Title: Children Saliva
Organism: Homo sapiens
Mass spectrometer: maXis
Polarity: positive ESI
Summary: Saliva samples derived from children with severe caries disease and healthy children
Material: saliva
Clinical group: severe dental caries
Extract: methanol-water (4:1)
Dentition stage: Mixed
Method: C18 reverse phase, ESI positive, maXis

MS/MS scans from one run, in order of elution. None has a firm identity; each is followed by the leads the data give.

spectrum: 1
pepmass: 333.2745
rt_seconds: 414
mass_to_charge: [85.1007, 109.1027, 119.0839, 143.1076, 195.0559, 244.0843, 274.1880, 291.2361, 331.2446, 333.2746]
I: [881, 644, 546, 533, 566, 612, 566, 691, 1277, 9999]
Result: Small ions: 143.1076 C8H15O2+, 85.1007 C6H13+. No formula scored well. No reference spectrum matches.

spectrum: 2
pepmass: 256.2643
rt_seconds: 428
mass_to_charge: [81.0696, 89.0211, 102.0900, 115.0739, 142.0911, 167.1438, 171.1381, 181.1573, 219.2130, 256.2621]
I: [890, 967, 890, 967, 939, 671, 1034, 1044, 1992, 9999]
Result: Ion formula probably C16H34NO+. This scan alone may not settle the call.

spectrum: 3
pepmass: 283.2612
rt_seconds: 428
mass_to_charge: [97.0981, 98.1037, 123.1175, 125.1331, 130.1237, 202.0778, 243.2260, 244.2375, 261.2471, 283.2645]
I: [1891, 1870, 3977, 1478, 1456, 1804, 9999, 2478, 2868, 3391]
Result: No formula scored well. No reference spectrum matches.

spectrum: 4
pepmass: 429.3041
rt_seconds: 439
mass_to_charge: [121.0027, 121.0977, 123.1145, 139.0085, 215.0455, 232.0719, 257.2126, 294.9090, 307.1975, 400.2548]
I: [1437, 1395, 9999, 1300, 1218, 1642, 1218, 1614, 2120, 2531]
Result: No formula scored well. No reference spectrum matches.

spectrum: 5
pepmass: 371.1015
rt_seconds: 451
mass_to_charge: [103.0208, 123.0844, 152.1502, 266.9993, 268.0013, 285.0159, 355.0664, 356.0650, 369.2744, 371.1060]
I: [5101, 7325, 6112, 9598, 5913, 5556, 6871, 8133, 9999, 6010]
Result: Likely siloxane background ion. This scan alone may not settle the call.

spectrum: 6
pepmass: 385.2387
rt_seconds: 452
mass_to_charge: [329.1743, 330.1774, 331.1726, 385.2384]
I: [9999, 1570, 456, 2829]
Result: Ion formula probably C24H33O4+. This scan alone may not settle the call.
Peak assignments: 385.2384: C24H33O4+ precursor; 329.1743: C20H25O4+ loss of C4H8

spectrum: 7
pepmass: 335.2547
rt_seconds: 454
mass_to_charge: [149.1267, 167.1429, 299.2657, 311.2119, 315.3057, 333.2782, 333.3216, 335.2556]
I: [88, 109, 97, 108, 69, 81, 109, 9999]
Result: Ion formula probably C19H36NaO3+. This ion alone may not settle the call.

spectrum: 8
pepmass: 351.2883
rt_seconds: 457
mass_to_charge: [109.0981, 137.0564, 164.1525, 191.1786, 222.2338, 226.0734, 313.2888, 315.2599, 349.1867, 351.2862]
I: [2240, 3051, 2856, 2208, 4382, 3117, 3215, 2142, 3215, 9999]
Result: Ion formula probably C20H40NaO3+. This ion alone may not settle the call.
